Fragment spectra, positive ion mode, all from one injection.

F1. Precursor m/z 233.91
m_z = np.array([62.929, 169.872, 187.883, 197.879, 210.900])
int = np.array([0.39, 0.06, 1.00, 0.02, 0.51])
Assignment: Reads as inorganic or metal-containing ion. RT = 445 s

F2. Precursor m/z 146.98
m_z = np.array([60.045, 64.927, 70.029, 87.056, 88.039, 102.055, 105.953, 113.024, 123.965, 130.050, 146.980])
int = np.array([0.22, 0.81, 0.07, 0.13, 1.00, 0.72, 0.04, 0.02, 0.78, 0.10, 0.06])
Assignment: Unassigned. RT = 446 s

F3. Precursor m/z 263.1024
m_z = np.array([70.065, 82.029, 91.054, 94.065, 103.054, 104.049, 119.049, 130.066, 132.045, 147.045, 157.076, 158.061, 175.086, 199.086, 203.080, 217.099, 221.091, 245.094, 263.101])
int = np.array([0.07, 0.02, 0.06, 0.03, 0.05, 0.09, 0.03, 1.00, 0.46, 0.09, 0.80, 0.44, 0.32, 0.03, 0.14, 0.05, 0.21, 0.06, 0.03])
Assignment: Fragments with one fitting formula: 157.076 C10H9N2+, 130.066 C9H8N+, 104.049 C7H6N+, 103.054 C8H7+, 91.054 C7H7+, 70.065 C4H8N+. Commonly read as 130.066 (indole methylene), though other structures fit. RT = 446 s

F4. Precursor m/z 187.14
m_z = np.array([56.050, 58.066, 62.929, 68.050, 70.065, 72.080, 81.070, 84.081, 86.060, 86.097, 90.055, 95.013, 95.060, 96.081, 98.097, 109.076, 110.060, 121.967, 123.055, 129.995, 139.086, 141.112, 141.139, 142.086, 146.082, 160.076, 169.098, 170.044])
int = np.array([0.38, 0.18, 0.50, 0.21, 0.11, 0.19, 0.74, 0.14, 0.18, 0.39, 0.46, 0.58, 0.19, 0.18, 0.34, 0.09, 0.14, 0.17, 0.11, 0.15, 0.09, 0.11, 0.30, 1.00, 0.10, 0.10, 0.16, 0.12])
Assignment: Unassigned. RT = 447 s

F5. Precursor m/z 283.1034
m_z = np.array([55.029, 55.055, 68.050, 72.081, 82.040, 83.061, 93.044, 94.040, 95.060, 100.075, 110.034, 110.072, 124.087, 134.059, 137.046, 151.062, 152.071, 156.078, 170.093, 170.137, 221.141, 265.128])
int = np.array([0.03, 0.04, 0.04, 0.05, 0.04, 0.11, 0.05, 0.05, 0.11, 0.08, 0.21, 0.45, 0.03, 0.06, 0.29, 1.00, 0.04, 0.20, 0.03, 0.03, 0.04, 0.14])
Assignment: Fragments with one fitting formula: 137.046 C5H5N4O+, 110.072 C5H8N3+, 110.034 C4H4N3O+, 100.075 C5H10NO+, 95.060 C5H7N2+, 83.061 C4H7N2+, 72.081 C4H10N+. Commonly read as 110.072 (histidine immonium), though other structures fit. RT = 450 s

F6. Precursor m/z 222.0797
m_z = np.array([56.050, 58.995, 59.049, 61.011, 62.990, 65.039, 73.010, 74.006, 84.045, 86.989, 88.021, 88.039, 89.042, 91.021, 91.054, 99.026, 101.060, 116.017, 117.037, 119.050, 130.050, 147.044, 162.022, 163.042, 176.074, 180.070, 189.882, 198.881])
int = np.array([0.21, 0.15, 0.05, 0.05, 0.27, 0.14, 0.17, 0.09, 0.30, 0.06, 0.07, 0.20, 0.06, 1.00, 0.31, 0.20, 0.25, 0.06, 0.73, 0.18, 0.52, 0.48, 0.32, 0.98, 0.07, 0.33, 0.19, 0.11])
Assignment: Fragments with one fitting formula: 130.050 C5H8NO3+, 101.060 C5H9O2+, 91.054 C7H7+, 88.039 C3H6NO2+, 84.045 C4H6NO+, 65.039 C5H5+, 59.049 C3H7O+, 56.050 C3H6N+. Commonly read as 91.054 (benzyl or tropylium), 84.045 (glutamate or glutamine fragment), though other structures fit. RT = 450 s

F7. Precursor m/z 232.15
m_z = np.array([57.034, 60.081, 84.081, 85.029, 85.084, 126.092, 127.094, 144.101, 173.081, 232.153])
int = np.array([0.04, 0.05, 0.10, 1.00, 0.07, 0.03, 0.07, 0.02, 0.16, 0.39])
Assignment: Fragments with one fitting formula: 84.081 C5H10N+, 60.081 C3H10N+. RT = 450 s

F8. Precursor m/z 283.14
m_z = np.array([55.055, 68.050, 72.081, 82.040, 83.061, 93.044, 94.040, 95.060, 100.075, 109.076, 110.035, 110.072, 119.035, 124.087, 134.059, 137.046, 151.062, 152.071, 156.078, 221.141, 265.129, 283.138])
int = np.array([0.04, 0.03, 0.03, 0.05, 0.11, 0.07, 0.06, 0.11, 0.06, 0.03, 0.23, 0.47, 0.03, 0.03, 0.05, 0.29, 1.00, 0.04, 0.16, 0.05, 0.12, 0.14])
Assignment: Fragments with one fitting formula: 137.046 C5H5N4O+, 110.072 C5H8N3+, 110.035 C4H4N3O+, 100.075 C5H10NO+, 95.060 C5H7N2+, 94.040 C4H4N3+, 93.044 C5H5N2+, 83.061 C4H7N2+. Commonly read as 110.072 (histidine immonium), though other structures fit. RT = 451 s

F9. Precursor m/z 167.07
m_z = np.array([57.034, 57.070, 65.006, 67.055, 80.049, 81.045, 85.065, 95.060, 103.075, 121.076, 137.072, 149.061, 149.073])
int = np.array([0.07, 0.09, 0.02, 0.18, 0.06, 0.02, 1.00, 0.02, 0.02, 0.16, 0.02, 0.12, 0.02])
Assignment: Fragments with one fitting formula: 121.076 C7H9N2+, 85.065 C5H9O+, 67.055 C5H7+, 57.070 C4H9+, 57.034 C3H5O+. RT = 452 s

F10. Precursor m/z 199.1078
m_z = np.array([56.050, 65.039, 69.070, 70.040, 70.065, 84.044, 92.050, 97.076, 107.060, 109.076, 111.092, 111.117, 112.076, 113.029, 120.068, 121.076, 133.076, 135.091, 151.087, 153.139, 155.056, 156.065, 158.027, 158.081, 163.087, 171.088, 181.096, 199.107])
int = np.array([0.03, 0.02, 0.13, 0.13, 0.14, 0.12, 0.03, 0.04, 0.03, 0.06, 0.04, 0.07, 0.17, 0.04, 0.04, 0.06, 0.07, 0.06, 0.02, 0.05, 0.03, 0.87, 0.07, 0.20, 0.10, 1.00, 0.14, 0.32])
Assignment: Fragments with one fitting formula: 171.088 C6H11N4O2+, 158.081 C7H12NO3+, 135.091 C8H11N2+, 133.076 C8H9N2+, 121.076 C7H9N2+, 112.076 C6H10NO+, 111.117 C8H15+, 109.076 C6H9N2+, 84.044 C4H6NO+, 70.065 C4H8N+, 69.070 C5H9+. RT = 452 s

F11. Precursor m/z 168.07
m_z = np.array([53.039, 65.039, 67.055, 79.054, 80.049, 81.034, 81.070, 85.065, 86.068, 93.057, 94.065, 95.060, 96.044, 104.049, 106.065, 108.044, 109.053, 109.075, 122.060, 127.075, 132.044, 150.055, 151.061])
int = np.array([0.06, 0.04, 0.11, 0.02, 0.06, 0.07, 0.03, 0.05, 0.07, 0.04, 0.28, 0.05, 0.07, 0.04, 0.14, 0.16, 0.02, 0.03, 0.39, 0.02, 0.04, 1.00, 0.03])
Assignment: Fragments with one fitting formula: 106.065 C7H8N+, 95.060 C5H7N2+, 94.065 C6H8N+. RT = 452 s

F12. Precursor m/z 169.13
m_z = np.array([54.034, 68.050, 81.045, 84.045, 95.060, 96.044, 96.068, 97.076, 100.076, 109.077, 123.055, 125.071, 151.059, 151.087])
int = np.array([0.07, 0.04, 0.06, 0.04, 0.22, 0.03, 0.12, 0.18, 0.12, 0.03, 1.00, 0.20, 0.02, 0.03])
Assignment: Fragments with one fitting formula: 97.076 C5H9N2+, 95.060 C5H7N2+. RT = 452 s

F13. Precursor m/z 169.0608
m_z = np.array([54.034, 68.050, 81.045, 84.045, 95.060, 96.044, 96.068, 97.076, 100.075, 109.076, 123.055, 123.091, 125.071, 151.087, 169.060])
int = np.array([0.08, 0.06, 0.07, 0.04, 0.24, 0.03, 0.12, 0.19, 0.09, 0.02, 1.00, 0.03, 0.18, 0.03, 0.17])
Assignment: Fragments with one fitting formula: 125.071 C6H9N2O+, 97.076 C5H9N2+, 95.060 C5H7N2+, 81.045 C4H5N2+, 68.050 C4H6N+, 54.034 C3H4N+. RT = 453 s

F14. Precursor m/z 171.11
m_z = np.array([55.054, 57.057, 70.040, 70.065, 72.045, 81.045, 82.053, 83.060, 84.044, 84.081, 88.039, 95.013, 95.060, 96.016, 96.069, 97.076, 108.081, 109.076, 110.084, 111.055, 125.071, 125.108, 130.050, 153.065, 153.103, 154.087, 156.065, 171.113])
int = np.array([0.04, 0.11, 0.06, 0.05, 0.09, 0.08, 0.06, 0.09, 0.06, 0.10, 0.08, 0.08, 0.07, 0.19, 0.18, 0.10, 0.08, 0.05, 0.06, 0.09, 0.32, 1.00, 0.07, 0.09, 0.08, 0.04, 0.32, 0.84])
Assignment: Fragments with one fitting formula: 125.071 C6H9N2O+, 111.055 C5H7N2O+, 97.076 C5H9N2+, 95.060 C5H7N2+. RT = 454 s

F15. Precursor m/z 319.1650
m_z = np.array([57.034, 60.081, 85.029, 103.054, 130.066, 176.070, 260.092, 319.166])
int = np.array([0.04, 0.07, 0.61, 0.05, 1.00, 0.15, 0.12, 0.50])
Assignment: Fragments with one fitting formula: 85.029 C4H5O2+, 60.081 C3H10N+. Commonly read as 85.029 (the acylcarnitine marker), though other structures fit. RT = 454 s

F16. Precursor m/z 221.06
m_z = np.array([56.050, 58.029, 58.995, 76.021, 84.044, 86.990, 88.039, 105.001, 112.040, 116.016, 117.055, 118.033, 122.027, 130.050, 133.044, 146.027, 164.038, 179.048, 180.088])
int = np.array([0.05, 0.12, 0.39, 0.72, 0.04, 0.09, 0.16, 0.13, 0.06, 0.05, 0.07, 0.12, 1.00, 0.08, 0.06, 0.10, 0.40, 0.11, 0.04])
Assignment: Fragments with one fitting formula: 130.050 C5H8NO3+, 117.055 C5H9O3+, 112.040 C5H6NO2+, 88.039 C3H6NO2+, 58.029 C2H4NO+. RT = 455 s

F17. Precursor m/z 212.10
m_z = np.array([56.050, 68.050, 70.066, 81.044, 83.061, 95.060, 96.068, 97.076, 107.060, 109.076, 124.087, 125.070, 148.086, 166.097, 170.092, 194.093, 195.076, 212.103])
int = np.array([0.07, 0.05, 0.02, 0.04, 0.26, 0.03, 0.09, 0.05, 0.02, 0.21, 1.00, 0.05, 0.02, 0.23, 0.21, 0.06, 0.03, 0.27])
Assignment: Fragments with one fitting formula: 170.092 C7H12N3O2+, 97.076 C5H9N2+, 83.061 C4H7N2+, 56.050 C3H6N+. RT = 455 s

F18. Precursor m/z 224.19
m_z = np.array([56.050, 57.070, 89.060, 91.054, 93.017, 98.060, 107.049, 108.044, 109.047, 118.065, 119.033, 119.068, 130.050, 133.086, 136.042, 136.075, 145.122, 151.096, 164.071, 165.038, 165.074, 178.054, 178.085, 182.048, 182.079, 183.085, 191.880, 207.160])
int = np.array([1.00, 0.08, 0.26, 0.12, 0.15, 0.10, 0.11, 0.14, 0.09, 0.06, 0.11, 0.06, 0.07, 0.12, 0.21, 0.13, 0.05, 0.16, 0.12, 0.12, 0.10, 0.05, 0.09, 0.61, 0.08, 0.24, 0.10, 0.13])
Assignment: Unknown. RT = 455 s

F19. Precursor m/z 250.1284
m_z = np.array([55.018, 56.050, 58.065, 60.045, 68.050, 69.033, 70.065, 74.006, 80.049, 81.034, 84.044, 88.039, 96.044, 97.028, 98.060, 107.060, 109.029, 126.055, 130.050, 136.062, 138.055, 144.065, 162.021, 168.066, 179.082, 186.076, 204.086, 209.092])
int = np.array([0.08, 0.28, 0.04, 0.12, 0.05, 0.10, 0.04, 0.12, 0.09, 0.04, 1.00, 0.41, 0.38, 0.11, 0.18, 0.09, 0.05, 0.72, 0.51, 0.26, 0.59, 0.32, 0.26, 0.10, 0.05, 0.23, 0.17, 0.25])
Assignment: Fragments with one fitting formula: 136.062 C5H6N5+, 130.050 C5H8NO3+, 107.060 C6H7N2+, 98.060 C5H8NO+, 88.039 C3H6NO2+, 84.044 C4H6NO+, 69.033 C4H5O+, 60.045 C2H6NO+, 56.050 C3H6N+, 55.018 C3H3O+. Commonly read as 136.062 (protonated adenine), 84.044 (glutamate or glutamine fragment), though other structures fit. RT = 457 s

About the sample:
Species: Homo sapiens
Acquired on: Q Exactive
Preparation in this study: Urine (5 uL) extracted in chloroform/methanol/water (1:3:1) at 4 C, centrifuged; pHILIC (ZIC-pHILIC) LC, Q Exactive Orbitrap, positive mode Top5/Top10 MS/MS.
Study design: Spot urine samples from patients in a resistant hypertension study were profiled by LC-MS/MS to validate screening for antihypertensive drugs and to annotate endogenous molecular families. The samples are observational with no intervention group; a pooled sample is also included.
Sample: smoking: Smoker; extract: chloroform/methanol/water (1:3:1); clinical group: resistant hypertension patients; method: pHILIC, Q Exactive, positive mode MS/MS; material: urine
Project: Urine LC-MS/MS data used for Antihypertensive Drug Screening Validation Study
